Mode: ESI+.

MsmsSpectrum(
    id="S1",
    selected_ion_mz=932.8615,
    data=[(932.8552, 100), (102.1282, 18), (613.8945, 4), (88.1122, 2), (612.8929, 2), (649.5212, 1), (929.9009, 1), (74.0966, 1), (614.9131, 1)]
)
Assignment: Best ion formula, uncertain: C59H114NO6+. This scan alone may not settle the call. Eluted at 627 s.

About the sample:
Sample origin: Homo sapiens
Run details: material: plasma
Study: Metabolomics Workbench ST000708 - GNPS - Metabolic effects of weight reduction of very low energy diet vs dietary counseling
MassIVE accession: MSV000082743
